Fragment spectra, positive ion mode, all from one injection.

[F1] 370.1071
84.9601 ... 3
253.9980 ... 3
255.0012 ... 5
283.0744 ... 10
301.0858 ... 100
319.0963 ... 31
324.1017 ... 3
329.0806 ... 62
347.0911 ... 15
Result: Ranked ion formulas (unconfirmed): C23H16NO4+ 0.50; C15H20N3O6S+ 0.33. Assuming C23H16NO4+: main product ions: 329.0806 C21H13O4+, 301.0858 C20H13O3+, 283.0744 C20H11O2+. RT = 216 s

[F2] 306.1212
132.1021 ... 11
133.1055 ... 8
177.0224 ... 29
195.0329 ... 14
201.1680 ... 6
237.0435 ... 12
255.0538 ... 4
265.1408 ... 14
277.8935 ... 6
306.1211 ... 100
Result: The ion is C16H17N3NaO2+. This ion alone may not settle the call. RT = 236 s

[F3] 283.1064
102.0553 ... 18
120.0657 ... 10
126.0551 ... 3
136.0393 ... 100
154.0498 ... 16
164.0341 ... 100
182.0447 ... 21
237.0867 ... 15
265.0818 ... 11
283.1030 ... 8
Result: Ranked ion formulas (unconfirmed): C16H15N2O3+ 0.18. Fragments with one fitting formula: 154.0498 C7H8NO3+, 120.0657 C4H10NO3+, 102.0553 C4H8NO2+. RT = 200 s

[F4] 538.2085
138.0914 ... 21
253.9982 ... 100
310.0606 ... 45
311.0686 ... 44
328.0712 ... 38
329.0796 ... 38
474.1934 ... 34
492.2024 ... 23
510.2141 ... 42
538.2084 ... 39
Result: Losses from the precursor: CO to 510.2141, CH2O2 to 492.2024, CH2O2 + H2O to 474.1934. Fragments with one fitting formula: 138.0914 C8H12NO+. RT = 200 s

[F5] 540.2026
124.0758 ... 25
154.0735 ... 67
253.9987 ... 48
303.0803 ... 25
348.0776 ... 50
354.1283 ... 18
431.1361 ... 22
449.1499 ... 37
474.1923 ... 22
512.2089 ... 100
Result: Losses from the precursor: CO to 512.2089. Fragments with one fitting formula: 124.0758 C7H10NO+. RT = 213 s

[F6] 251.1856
94.0656 ... 8
98.9845 ... 17
99.0807 ... 11 <C6H11O+ (C6H16O4 lost)>
117.0913 ... 100 <C6H13O2+ (C6H14O3 lost)>
146.0601 ... 14
151.0752 ... 10
174.0549 ... 12
175.1326 ... 16 <C9H19O3+ (C3H8O2 lost)>
192.0479 ... 8
193.0833 ... 22
Result: Ion formula probably C12H27O5+. RT = 220 s.
Candidates for C12H26O5 [M+H]+, with the chance of each: 0.08 Tetrapropylene glycol, CC(O)COC(C)COC(C)COC(C)CO; 0.05 CC(O)COC(C)COCC(C)OCC(C)O; 0.87 something else

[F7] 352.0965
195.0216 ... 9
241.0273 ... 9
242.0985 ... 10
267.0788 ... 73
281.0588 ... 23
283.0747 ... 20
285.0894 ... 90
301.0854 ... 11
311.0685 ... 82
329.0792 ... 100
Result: Probably not a sample metabolite as such: iron adduct ion, FeC14H22N3O4+. RT = 206 s

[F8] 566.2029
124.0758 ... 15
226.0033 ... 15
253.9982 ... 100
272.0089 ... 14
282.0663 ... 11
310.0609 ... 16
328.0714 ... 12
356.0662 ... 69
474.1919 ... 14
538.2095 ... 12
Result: Losses from the precursor: CO to 538.2095. Fragments with one fitting formula: 124.0758 C7H10NO+. RT = 211 s

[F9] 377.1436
186.1026 ... 7 <C11H12N3+ (C6H9NO6 lost)>
214.0970 ... 8 <C12H12N3O+ (C5H9NO5 lost)>
229.0974 ... 7 <C13H13N2O2+ (C4H8N2O4 lost)>
239.0811 ... 4
244.0953 ... 21
257.1031 ... 100
282.0875 ... 8 <C15H12N3O3+ (C2H9NO3 lost)>
300.0973 ... 4
360.1187 ... 19 <C17H18N3O6+ (NH3 lost)>
377.1469 ... 14 <C17H21N4O6+ precursor>
Result: [M+H]+ of C17H20N4O6, probably Riboflavin, Cc1cc2nc3c(=O)[nH]c(=O)nc-3n(CC(O)C(O)C(O)CO)c2cc1C. Likely class: Pteridines and derivatives. RT = 232 s.
Candidates for C17H20N4O6 [M+H]+, with the chance of each: 0.81 Riboflavin, Cc1cc2nc3c(=O)[nH]c(=O)nc-3n(CC(O)C(O)C(O)CO)c2cc1C; 0.19 something else

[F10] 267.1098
99.0445 ... 6 <C5H7O2+ (C9H9N2Na lost)>
121.0648 ... 10 <C8H9O+ (C6H7N2NaO lost)>
147.0914 ... 18 <C9H11N2+ (C5H5NaO2 lost)>
171.1168 ... 7 <C13H15+ (CHN2NaO2 lost)>
189.1275 ... 8
191.1064 ... 6 <C12H15O2+ (C2HN2Na lost)>
225.9147 ... 7
231.1384 ... 14
249.1485 ... 10
267.1109 ... 100 <C14H16N2NaO2+ precursor>
Result: Ion formula probably C14H16N2NaO2+. A better scan would help confirm this. RT = 214 s

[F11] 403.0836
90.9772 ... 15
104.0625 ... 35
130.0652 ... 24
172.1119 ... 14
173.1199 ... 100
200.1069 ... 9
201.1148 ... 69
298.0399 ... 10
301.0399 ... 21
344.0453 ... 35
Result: Ranked ion formulas (unconfirmed): C14H20N4O6PS+ 0.19. Fragments with one fitting formula: 172.1119 C12H14N+, 130.0652 C9H8N+. RT = 224 s

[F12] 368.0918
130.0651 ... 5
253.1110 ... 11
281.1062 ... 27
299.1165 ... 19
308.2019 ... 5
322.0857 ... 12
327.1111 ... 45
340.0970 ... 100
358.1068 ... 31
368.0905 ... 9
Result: Losses from the precursor: CO to 340.0970, CH2O2 to 322.0857. Fragments with one fitting formula: 130.0651 C9H8N+. RT = 240 s

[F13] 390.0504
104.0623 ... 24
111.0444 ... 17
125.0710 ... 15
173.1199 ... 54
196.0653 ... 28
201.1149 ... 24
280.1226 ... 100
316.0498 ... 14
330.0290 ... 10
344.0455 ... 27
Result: Losses from the precursor: CH2O2 to 344.0455, C2H4O2 to 330.0290, C2H2O3 to 316.0498. Fragments with one fitting formula: 125.0710 C6H9N2O+, 111.0444 C6H7O2+. RT = 225 s

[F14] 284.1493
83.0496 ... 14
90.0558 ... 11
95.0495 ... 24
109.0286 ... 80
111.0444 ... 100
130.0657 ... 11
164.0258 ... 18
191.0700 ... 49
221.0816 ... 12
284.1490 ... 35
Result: Ranked ion formulas (unconfirmed): C14H22NO5+ 0.74. Assuming C14H22NO5+: main product ions: 221.0816 C12H13O4+, 191.0700 C11H11O3+, 130.0657 C9H8N+, 111.0444 C6H7O2+, 109.0286 C6H5O2+, 95.0495 C6H7O+, 90.0558 C3H8NO2+, 83.0496 C5H7O+. RT = 217 s

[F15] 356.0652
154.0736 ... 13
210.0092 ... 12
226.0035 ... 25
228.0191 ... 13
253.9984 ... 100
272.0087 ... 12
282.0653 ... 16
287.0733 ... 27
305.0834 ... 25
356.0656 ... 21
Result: Losses from the precursor: C2H2O3 to 282.0653. RT = 205 s

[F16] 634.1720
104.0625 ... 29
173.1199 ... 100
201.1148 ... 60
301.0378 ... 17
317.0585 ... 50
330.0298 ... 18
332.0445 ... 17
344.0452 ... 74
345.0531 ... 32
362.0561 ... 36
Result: No confident match or formula. RT = 226 s

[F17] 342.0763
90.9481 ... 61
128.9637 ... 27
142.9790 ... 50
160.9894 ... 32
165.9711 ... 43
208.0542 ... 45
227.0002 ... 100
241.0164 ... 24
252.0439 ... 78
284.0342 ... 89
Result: Probably not a sample metabolite as such: iron adduct ion, FeC14H22O6+. RT = 241 s

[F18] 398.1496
130.0652 ... 3
182.0494 ... 54 <C6H8N5S+>
231.0697 ... 4
248.0963 ... 12
266.1068 ... 100 <C11H16N5OS+ (*n1cnc2c(NCC=C(C)CO)nc(SC)nc21)>
398.1491 ... 27 <C16H24N5O5S+ precursor>
Result: [M+H]+ of C16H23N5O5S, probably 2-Methylthioribosyl-trans-zeatin, CSc1nc(NCC=C(C)CO)c2ncn(C3OC(CO)C(O)C3O)c2n1. RT = 239 s.
Candidates for C16H23N5O5S [M+H]+, with the chance of each: 0.71 2-Methylthioribosyl-trans-zeatin, CSc1nc(NCC=C(C)CO)c2ncn(C3OC(CO)C(O)C3O)c2n1; 0.29 something else

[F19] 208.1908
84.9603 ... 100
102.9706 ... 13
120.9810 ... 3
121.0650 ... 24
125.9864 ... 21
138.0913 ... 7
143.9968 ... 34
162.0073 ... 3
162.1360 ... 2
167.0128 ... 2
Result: Ion formula probably C10H26NO3+. The call may need more than this one scan. Much of the strong signal is not assigned to this ion. RT = 234 s

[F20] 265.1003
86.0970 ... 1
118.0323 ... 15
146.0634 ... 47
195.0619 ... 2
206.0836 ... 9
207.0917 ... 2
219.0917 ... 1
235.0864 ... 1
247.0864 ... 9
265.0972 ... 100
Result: Ranked ion formulas (unconfirmed): C13H17N2O2S+ 0.70. Top candidate: [M+H]+ of C13H16N2O2S. Assuming C13H17N2O2S+: main product ions: 146.0634 C6H12NOS+, 118.0323 C4H8NOS+. RT = 222 s

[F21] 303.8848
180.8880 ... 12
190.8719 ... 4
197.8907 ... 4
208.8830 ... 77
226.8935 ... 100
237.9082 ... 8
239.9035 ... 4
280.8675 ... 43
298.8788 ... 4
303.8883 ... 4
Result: Likely inorganic or metal-containing ion. RT = 220 s

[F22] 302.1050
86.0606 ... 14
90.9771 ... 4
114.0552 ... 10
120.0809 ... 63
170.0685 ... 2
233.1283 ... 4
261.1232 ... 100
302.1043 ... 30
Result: The ion is C12H17N5NaOS+. This ion alone may not settle the call. RT = 198 s

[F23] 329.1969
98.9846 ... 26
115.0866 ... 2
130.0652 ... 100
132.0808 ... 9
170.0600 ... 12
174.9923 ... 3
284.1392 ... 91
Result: Ranked ion formulas (unconfirmed): C18H25N4O2+ 0.44. Losses from the precursor: C2H7N to 284.1392. Fragments with one fitting formula: 132.0808 C9H10N+, 130.0652 C9H8N+. RT = 239 s

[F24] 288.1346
113.0600 ... 34 <C6H9O2+ (C9H9N3O lost)>
120.0810 ... 12 <C8H10N+ (C7H8N2O3 lost)>
125.0711 ... 29 <C6H9N2O+ (C9H9NO2 lost)>
153.0660 ... 12 <C7H9N2O2+ (C8H9NO lost)>
169.1224 ... 19
195.0764 ... 100 <C9H11N2O3+ (C6H7N lost)>
225.1484 ... 10
247.1339 ... 26
253.1438 ... 14
288.1329 ... 10 <C15H18N3O3+ precursor>
Result: Ion formula probably C15H18N3O3+. RT = 225 s

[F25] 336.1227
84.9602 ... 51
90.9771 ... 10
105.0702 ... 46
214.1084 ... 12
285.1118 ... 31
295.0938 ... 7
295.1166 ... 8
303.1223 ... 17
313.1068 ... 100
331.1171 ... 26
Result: Probably not a sample metabolite as such: calcium adduct ion, CaC14H22N3O4+. RT = 211 s

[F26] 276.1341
83.0610 ... 9 <C4H7N2+ (C10H11NO3 lost)>
87.0445 ... 3 <C4H7O2+ (C10H11N3O lost)>
94.0656 ... 3 <C6H8N+ (C8H10N2O3 lost)>
159.0916 ... 7 <C10H11N2+ (C4H7NO3 lost)>
170.0960 ... 2 <C12H12N+ (C2H6N2O3 lost)>
187.0866 ... 8 <C11H11N2O+ (C3H7NO2 lost)>
204.1131 ... 12 <C11H14N3O+ (C3H4O2 lost)>
230.0925 ... 24 <C12H12N3O2+ (C2H6O lost)>
248.1028 ... 14 <C12H14N3O3+ (C2H4 lost)>
276.1343 ... 100 <C14H18N3O3+ precursor>
Result: Tentatively ethyl N-(1,5-dimethyl-3-oxo-2-phenylpyrazol-4-yl)carbamate, CCOC(=O)Nc1c(C)n(C)n(-c2ccccc2)c1=O (C14H17N3O3, [M+H]+). Likely class: Azoles. RT = 228 s.
Candidates for C14H17N3O3 [M+H]+, with the chance of each: 0.67 ethyl N-(1,5-dimethyl-3-oxo-2-phenylpyrazol-4-yl)carbamate, CCOC(=O)Nc1c(C)n(C)n(-c2ccccc2)c1=O; 0.33 something else

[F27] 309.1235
79.0549 ... 3
105.0702 ... 100 <C8H9+>
163.0950 ... 2
175.0870 ... 2
205.0616 ... 5 <C10H9N2O3+ (C8H8 lost)>
241.0441 ... 2
268.1138 ... 7
309.1236 ... 73 <C18H17N2O3+ precursor>
Result: Ion formula probably C18H17N2O3+. RT = 217 s

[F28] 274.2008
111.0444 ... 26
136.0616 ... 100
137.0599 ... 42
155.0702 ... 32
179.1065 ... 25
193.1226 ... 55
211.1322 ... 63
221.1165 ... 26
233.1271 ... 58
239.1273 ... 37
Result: Ion formula probably C14H28NO4+. RT = 215 s

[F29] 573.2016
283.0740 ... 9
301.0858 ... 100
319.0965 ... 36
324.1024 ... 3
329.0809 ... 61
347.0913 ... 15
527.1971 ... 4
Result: Ranked ion formulas (unconfirmed): C27H33N4O8S+ 0.19. RT = 226 s

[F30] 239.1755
121.0649 ... 100 <C8H9O+ (C5H14N2O lost)>
138.0912 ... 51 <C8H12NO+ (C5H11NO lost)>
194.1174 ... 80 <C11H16NO2+ (C2H7N lost)>
Result: Ion C13H23N2O2+, likely [M+NH4]+ of C13H19NO2; structure open. Likely class: Phenols. RT = 202 s.
Candidates for C13H19NO2 [M+NH4]+, with the chance of each: 0.13 CCC(C)C(=O)NCCc1ccc(O)cc1; 0.08 C5:0 Tyramine, CCCCC(=O)NCCc1ccc(O)cc1; 0.06 N-[2-(4-hydroxyphenyl)ethyl]-3-methylbutanamide, CC(C)CC(=O)NCCc1ccc(O)cc1; 0.73 something else

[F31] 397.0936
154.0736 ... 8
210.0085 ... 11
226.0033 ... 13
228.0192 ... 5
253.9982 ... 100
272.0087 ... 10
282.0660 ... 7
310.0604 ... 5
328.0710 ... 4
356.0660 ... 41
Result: Probably not a sample metabolite as such: iron adduct ion, FeC17H25O7+. RT = 212 s

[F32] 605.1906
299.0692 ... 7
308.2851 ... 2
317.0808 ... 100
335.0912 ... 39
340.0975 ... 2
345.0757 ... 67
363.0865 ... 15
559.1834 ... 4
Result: Ranked ion formulas (unconfirmed): C35H29N2O8+ 0.29; C27H33N4O10S+ 0.20. RT = 197 s

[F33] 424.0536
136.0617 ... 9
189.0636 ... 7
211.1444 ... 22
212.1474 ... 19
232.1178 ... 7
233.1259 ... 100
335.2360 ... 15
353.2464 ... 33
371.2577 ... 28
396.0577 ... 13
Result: Losses from the precursor: CO to 396.0577. Fragments with one fitting formula: 136.0617 C5H6N5+. RT = 212 s

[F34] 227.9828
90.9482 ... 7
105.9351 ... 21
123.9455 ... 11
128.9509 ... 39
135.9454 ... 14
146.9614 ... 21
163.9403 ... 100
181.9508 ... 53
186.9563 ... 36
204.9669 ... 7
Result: Likely inorganic or metal-containing ion. RT = 225 s

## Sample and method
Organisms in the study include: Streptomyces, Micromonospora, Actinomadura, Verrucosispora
Mass spectrometer: Q Exactive
This injection: extract: ethyl acetate; time: 7 days; method: Q Exactive, C18, positive mode; medium: medium A1; strain: PTE-049; material: bacterial culture crude extract
Title: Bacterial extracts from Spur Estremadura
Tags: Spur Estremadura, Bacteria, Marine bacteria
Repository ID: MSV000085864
